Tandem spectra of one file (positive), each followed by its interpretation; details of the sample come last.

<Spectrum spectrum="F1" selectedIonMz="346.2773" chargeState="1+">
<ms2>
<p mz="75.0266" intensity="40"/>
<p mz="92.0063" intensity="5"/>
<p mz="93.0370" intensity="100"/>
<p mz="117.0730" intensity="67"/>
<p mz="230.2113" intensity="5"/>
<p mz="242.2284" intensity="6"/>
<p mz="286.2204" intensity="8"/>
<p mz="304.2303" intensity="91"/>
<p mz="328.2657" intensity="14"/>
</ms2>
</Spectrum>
Formula candidates: C19H40NO2S+ (score 0.25, explains 85%). Losses from the precursor: H2O to 328.2657, C3H6 to 304.2303. Eluted at 350 s.

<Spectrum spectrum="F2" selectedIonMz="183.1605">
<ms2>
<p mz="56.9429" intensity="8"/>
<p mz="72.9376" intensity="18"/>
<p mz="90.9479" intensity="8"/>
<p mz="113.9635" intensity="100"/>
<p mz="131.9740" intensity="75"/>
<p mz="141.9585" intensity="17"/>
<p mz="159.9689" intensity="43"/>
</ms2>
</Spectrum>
Ion C9H19N4+, likely [M+H]+ of C9H18N4; structure open. Some main peaks are unassigned, so the spectrum may be mixed. Eluted at 336 s.

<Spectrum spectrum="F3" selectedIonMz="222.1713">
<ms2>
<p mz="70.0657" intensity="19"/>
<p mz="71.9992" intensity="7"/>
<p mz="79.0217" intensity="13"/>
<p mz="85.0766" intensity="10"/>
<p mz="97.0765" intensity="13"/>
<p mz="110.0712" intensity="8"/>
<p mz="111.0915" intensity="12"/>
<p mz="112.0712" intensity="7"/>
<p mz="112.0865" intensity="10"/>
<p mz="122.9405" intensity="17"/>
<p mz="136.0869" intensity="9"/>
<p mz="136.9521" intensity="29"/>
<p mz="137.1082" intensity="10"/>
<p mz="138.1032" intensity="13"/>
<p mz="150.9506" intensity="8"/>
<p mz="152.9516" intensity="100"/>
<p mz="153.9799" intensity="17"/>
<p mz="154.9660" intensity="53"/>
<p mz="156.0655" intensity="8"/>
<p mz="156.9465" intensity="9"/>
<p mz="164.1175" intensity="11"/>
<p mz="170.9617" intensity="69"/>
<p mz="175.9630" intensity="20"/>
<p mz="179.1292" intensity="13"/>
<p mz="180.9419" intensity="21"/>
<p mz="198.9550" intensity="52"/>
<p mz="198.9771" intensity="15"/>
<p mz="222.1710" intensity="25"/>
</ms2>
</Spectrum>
Ion C11H20N5+, likely [M+H]+ of C11H19N5; structure open. Some main peaks are unassigned, so the spectrum may be mixed. Eluted at 373 s.

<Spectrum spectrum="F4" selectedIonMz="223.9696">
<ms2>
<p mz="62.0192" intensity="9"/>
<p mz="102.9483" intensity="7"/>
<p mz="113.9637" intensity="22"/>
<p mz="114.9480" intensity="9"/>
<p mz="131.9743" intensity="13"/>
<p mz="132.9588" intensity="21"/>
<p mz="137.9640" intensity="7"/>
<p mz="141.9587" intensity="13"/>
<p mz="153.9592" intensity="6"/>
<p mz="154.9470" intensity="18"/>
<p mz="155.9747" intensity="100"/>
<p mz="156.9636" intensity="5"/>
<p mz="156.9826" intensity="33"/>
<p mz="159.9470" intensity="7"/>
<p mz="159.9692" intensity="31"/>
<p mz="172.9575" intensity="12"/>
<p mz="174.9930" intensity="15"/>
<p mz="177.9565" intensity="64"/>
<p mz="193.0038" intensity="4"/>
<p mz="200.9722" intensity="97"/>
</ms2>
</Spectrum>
Likely inorganic or metal-containing ion. Eluted at 323 s.

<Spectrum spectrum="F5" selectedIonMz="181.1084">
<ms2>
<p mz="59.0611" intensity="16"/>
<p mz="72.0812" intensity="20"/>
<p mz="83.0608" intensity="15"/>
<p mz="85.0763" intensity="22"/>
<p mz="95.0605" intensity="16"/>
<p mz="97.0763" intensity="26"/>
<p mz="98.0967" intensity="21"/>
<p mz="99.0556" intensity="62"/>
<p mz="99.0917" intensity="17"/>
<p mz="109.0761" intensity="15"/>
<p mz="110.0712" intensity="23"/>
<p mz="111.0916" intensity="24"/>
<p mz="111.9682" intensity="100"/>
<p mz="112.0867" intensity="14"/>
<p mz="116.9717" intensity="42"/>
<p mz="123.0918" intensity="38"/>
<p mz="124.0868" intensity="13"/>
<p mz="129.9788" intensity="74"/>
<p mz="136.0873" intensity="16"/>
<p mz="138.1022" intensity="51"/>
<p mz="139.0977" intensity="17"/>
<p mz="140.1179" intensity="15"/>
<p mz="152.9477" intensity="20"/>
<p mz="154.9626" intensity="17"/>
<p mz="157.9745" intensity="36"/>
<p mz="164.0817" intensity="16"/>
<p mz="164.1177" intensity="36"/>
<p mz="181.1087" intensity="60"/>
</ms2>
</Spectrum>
Ion formula probably C8H13N4O+. This spectrum alone may not be enough to confirm it. Eluted at 329 s.
Peak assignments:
m/z 181.1087 C8H13N4O+ (precursor)
m/z 164.0817 C8H10N3O+ (NH3 lost)
m/z 139.0977 C6H11N4+ (C2H2O lost)
m/z 138.1022 C7H12N3+ (HNCO lost)
m/z 136.0873 C7H10N3+ (CH3NO lost)
m/z 124.0868 C6H10N3+ (C2H3NO lost)
m/z 123.0918 C7H11N2+ (CH2N2O lost)
m/z 112.0867 C5H10N3+ (C3H3NO lost)
m/z 111.0916 C6H11N2+ (C2H2N2O lost)
m/z 110.0712 C5H8N3+ (C3H5NO lost)
m/z 109.0761 C6H9N2+ (C2H4N2O lost)
m/z 99.0917 C5H11N2+ (C3H2N2O lost)
m/z 99.0556 C4H7N2O+ (C4H6N2 lost)
m/z 98.0967 C6H12N+ (C2HN3O lost)
m/z 97.0763 C5H9N2+ (C3H4N2O lost)
m/z 95.0605 C5H7N2+ (C3H6N2O lost)
m/z 85.0763 C4H9N2+ (C4H4N2O lost)
m/z 83.0608 C4H7N2+ (C4H6N2O lost)
m/z 72.0812 C4H10N+
m/z 59.0611 C2H7N2+

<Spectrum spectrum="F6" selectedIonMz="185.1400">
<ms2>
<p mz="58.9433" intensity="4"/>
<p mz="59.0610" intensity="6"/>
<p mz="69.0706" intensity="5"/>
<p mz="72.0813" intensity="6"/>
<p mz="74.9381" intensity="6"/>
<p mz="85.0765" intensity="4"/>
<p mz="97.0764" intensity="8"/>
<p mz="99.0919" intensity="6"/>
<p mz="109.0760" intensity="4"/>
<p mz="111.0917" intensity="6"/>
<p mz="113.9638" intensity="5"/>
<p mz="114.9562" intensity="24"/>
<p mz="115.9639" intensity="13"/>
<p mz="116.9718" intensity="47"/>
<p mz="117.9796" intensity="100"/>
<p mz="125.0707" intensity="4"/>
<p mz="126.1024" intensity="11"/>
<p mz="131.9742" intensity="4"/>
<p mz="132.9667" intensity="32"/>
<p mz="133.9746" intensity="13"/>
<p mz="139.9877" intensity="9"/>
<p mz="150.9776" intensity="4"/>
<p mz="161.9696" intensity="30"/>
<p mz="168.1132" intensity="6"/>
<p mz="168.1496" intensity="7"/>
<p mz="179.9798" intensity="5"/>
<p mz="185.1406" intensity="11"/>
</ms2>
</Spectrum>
Ion formula probably C8H17N4O+. This spectrum alone may not be enough to confirm it. Some main peaks are unassigned, so the spectrum may be mixed. Eluted at 340 s.

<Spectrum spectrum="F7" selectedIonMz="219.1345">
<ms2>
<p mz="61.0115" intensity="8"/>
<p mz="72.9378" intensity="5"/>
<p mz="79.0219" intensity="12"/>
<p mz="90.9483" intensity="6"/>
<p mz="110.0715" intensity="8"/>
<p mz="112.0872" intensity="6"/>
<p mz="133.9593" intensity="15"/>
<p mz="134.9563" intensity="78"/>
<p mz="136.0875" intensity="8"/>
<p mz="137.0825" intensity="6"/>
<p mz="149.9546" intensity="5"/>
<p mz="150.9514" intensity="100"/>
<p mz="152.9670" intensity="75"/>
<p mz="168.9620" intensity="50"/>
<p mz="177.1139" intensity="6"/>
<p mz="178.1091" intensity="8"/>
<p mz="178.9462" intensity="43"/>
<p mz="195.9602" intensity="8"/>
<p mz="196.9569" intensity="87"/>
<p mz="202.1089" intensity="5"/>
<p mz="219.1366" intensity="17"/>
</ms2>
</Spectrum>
Ion formula probably C10H15N6+. This spectrum alone may not be enough to confirm it. Some main peaks are unassigned, so the spectrum may be mixed. Eluted at 399 s.

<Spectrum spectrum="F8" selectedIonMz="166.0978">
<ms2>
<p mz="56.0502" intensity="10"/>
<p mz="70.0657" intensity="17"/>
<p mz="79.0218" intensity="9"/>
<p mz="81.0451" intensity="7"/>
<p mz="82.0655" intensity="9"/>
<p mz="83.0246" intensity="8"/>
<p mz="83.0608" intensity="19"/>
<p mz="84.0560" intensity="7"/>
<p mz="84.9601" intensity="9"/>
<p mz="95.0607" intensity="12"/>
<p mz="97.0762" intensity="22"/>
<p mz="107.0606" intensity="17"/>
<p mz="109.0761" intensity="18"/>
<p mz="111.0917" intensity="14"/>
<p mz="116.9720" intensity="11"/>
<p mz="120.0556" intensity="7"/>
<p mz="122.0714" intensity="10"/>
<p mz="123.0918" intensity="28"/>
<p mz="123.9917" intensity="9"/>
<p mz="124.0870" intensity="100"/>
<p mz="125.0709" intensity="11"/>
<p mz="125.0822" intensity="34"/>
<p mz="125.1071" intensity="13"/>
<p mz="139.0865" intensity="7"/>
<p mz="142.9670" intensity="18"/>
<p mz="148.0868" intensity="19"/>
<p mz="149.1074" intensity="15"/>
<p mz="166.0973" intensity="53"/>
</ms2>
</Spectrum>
Ion C8H12N3O+, likely [M+H]+ of C8H11N3O; structure open. Eluted at 369 s.
Peak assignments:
m/z 166.0973 C8H12N3O+ (precursor)
m/z 148.0868 C8H10N3+ (H2O lost)
m/z 139.0865 C7H11N2O+ (HCN lost)
m/z 125.0709 C6H9N2O+ (C2H3N lost)
m/z 124.0870 C6H10N3+ (C2H2O lost)
m/z 123.0918 C7H11N2+ (HNCO lost)
m/z 122.0714 C6H8N3+ (C2H4O lost)
m/z 120.0556 C6H6N3+ (C2H6O lost)
m/z 111.0917 C6H11N2+ (C2HNO lost)
m/z 109.0761 C6H9N2+ (C2H3NO lost)
m/z 107.0606 C6H7N2+ (C2H5NO lost)
m/z 97.0762 C5H9N2+ (C3H3NO lost)
m/z 95.0607 C5H7N2+ (C3H5NO lost)
m/z 84.0560 C3H6N3+ (C5H6O lost)
m/z 83.0608 C4H7N2+ (C4H5NO lost)
m/z 83.0246 C3H3N2O+ (C5H9N lost)
m/z 82.0655 C5H8N+ (C3H4N2O lost)
m/z 81.0451 C4H5N2+ (C4H7NO lost)
m/z 70.0657 C4H8N+ (C4H4N2O lost)
m/z 56.0502 C3H6N+

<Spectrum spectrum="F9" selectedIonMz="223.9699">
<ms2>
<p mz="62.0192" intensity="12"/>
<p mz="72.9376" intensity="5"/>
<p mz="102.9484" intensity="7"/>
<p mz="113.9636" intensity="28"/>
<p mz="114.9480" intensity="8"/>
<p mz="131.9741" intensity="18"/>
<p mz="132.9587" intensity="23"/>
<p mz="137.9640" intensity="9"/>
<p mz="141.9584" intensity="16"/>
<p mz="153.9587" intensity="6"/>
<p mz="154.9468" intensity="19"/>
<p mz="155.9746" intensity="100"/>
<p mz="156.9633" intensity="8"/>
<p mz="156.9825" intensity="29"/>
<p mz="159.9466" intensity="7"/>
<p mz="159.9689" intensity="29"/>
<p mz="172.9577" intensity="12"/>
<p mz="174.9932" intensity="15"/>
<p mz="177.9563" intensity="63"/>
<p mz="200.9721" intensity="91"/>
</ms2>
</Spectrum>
Likely inorganic or metal-containing ion. Eluted at 278 s.

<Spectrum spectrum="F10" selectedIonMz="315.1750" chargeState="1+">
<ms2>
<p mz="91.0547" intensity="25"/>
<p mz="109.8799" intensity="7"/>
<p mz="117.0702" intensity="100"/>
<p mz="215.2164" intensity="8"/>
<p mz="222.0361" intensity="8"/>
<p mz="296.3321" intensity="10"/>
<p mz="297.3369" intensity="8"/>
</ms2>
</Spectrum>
Formula candidates: C23H23O+ (score 0.53, explains 51%). Assuming C23H23O+: fragment formulas: 117.0702 C9H9+, 91.0547 C7H7+. Eluted at 317 s.

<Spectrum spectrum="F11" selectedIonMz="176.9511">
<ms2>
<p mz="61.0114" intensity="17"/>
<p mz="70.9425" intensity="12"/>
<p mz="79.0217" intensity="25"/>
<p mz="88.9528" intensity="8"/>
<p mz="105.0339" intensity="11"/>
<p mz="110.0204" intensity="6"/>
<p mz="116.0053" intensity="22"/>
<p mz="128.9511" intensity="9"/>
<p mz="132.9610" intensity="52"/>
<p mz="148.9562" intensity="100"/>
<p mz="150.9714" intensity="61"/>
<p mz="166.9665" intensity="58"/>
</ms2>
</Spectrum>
Ion formula probably C6H3Cl2O2+. Some main peaks are unassigned, so the spectrum may be mixed. Eluted at 265 s.

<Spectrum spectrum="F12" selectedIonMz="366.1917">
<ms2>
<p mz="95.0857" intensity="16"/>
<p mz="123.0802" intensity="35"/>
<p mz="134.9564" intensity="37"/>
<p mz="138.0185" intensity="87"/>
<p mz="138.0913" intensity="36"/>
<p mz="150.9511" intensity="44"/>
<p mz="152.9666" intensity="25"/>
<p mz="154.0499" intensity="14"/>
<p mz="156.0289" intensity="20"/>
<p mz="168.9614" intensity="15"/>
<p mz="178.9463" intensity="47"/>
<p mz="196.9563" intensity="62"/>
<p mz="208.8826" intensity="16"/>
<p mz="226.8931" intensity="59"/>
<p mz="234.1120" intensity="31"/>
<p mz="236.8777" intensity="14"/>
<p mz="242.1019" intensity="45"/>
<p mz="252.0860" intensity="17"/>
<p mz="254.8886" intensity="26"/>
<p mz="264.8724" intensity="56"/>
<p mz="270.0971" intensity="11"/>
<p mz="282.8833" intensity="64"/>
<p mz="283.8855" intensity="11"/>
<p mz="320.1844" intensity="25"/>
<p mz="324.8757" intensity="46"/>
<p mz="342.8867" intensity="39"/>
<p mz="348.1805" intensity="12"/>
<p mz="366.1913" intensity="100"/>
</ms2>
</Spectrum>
Losses from the precursor: H2O to 348.1805, CH2O2 to 320.1844. Small ions: 95.0857 C7H11+. Eluted at 261 s.

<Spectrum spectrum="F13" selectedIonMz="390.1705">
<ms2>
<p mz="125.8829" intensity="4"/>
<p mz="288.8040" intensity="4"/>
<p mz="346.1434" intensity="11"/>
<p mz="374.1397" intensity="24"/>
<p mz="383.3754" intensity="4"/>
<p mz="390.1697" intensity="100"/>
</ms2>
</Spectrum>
Ion formula probably C24H24NO4+. Eluted at 260 s.
Peak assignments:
m/z 390.1697 C24H24NO4+ (precursor)
m/z 374.1397 C23H20NO4+ (CH4 lost)
m/z 346.1434 C22H20NO3+ (C2H4O lost)
Possible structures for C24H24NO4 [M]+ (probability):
dehydrotylophorine, COc1cc2c3cc(OC)c(OC)cc3c3c[n+]4c(cc3c2cc1OC)CCC4, p=0.30
none of these, p=0.70

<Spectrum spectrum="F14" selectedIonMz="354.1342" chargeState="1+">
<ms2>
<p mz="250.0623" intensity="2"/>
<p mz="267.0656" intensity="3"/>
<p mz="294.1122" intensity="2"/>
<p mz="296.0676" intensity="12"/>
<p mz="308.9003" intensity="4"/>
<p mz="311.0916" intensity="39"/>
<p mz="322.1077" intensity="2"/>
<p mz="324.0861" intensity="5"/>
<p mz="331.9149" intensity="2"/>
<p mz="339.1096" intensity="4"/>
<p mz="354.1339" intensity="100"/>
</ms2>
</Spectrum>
Formula candidates: C20H20NO5+ (score 0.68, explains 76%). The first would be C20H19NO5 as [M+H]+. Assuming C20H20NO5+: fragments: 324.0861 C18H14NO5+, 322.1077 C19H16NO4+, 311.0916 C18H15O5+, 294.1122 C18H16NO3+, 267.0656 C16H11O4+. Eluted at 276 s.

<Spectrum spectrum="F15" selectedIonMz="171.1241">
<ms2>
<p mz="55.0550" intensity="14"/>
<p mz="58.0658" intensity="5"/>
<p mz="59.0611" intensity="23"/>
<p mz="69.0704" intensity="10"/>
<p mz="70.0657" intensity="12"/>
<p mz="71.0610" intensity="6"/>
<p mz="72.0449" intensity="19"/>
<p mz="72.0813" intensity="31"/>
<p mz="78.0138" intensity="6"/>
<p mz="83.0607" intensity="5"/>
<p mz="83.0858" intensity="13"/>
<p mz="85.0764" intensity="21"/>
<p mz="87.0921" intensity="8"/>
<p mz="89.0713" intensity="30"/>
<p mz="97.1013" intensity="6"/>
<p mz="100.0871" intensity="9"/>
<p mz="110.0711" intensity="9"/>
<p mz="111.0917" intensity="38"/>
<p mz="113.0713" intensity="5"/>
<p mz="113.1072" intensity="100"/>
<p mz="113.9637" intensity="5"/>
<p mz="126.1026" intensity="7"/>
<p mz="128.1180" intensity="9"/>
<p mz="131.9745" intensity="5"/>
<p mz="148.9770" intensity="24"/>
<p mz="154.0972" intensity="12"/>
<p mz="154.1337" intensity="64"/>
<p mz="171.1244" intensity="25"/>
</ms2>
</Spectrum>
Ion C7H15N4O+, likely [M+H]+ of C7H14N4O; structure open. Eluted at 349 s.
Peak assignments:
m/z 171.1244 C7H15N4O+ (precursor)
m/z 154.0972 C7H12N3O+ (NH3 lost)
m/z 128.1180 C6H14N3+ (HNCO lost)
m/z 126.1026 C6H12N3+ (CH3NO lost)
m/z 113.1072 C6H13N2+ (CH2N2O lost)
m/z 113.0713 C5H9N2O+ (C2H6N2 lost)
m/z 111.0917 C6H11N2+ (CH4N2O lost)
m/z 110.0711 C5H8N3+ (C2H7NO lost)
m/z 100.0871 C4H10N3+ (C3H5NO lost)
m/z 89.0713 C3H9N2O+ (C4H6N2 lost)
m/z 87.0921 C4H11N2+ (C3H4N2O lost)
m/z 85.0764 C4H9N2+ (C3H6N2O lost)
m/z 83.0607 C4H7N2+ (C3H8N2O lost)
m/z 72.0813 C4H10N+ (C3H5N3O lost)
m/z 72.0449 C3H6NO+ (C4H9N3 lost)
m/z 71.0610 C3H7N2+
m/z 70.0657 C4H8N+
m/z 69.0704 C5H9+
m/z 59.0611 C2H7N2+
m/z 58.0658 C3H8N+
m/z 55.0550 C4H7+

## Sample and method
Acquired on: LTQ Orbitrap
Preparation in this study: Pure compounds analysed on an LTQ Orbitrap in positive ionisation mode.
Sample: run type: standard; material: pure plant-derived natural compound; method: LTQ Orbitrap, positive mode
Study: MSMS-Chooser-[PF021361-STds]
